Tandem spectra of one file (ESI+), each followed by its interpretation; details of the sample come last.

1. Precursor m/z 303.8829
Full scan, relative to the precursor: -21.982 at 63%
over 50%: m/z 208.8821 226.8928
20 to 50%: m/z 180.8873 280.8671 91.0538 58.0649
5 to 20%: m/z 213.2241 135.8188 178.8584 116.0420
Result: Likely inorganic or metal-containing ion. Retention 12.0 min. Collision energy 35.

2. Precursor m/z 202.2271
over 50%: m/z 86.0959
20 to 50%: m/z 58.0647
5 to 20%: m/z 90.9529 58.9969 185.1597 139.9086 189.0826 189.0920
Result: Best ion formula, uncertain: C11H28N3+. Class: Organonitrogen compounds. The spectrum may be mixed. Retention 12.0 min. Collision energy 35.
Annotated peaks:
- 58.0647 = C3H8N+
- 86.0959 = C5H12N+
Candidates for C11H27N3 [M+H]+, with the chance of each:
- 2,6,10-Trimethyl-2,6,10-triazaundecane, CN(C)CCCN(C)CCCN(C)C (0.47)
- N-ethyl-n-[3-(propylamino)propyl]propane-1,3-diamine, CCCNCCCNCCCNCC (0.04)
- other (0.49)

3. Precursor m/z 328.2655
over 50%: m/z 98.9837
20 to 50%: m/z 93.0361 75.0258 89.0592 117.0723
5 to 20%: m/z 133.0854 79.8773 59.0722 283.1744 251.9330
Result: Unassigned. The spectrum may be mixed. Retention 12.0 min. Collision energy 35.

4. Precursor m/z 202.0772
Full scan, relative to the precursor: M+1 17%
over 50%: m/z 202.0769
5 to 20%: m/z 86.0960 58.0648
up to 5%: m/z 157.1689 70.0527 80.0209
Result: No annotation. Retention 12.0 min. Collision energy 35.

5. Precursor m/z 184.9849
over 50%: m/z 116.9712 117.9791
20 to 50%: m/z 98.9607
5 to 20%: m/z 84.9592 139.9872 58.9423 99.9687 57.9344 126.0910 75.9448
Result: Likely inorganic or metal-containing ion. Retention 12.1 min. Collision energy 35.

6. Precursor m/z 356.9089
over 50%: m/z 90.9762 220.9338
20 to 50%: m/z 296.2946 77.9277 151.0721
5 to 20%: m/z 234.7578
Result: Likely inorganic or metal-containing ion. Retention 12.0 min. Collision energy 35.

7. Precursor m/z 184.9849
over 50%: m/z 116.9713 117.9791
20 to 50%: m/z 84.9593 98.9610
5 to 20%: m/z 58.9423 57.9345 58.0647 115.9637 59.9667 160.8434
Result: Likely inorganic or metal-containing ion. Retention 12.0 min. Collision energy 35.

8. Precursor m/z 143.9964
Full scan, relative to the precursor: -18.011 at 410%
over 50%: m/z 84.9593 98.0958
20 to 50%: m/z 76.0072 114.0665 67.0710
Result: Likely inorganic or metal-containing ion. A better scan would help confirm this. Retention 12.0 min. Collision energy 35.

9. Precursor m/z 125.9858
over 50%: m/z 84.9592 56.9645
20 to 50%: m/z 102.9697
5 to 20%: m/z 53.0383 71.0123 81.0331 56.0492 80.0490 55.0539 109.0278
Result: Probably not a sample metabolite as such: calcium adduct ion, CaC3H4NO2+. The spectrum may be mixed. Retention 12.1 min. Collision energy 35.

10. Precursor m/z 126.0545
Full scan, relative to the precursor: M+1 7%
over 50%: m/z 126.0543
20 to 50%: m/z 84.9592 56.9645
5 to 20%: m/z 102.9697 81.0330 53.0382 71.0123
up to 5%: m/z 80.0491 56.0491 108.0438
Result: Ion C6H8NO2+, likely [M+H]+ of C6H7NO2; structure open. Retention 12.1 min. Collision energy 35.

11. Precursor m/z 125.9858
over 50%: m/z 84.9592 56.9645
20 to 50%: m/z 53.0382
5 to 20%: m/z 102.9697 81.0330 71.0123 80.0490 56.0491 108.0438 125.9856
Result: Probably not a sample metabolite as such: calcium adduct ion, CaC3H4NO2+. The spectrum may be mixed. Retention 12.0 min. Collision energy 35.

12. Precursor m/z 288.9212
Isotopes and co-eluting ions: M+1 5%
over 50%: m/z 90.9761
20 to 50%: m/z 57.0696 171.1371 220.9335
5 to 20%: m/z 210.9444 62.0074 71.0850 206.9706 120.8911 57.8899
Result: Unknown. Retention 12.0 min. Collision energy 35.

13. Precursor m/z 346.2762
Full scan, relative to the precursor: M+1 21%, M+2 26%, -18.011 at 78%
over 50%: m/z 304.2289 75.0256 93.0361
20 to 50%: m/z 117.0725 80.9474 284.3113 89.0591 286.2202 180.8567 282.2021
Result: Candidate ion formulas, none certain: C19H40NO2S+ (score 0.12, explains 51%). Mass differences fit C3H6 to 304.2289. Retention 12.0 min. Collision energy 35.

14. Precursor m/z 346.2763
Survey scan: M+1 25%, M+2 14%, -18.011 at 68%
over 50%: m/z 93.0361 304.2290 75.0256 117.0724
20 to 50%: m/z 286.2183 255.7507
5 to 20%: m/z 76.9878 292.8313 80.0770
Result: Candidate ion formulas, none certain: C19H40NO2S+ (score 0.22, explains 70%). Mass differences fit C3H6 to 304.2290. Retention 12.1 min. Collision energy 35.

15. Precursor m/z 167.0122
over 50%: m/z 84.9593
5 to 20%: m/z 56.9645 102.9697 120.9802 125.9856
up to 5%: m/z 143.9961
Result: Likely inorganic or metal-containing ion. Retention 12.0 min. Collision energy 35.

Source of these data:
Sample origin: Homo sapiens
Mass spectrometer: Obitrap ID-X Tribrid
Sample metadata: decomposition stage: Fresh; method: HILIC, positive ESI, metabolomics; time: 2-10 days (fresh, pre-placement); material: tibial bone; clinical group: deceased body donor
Study: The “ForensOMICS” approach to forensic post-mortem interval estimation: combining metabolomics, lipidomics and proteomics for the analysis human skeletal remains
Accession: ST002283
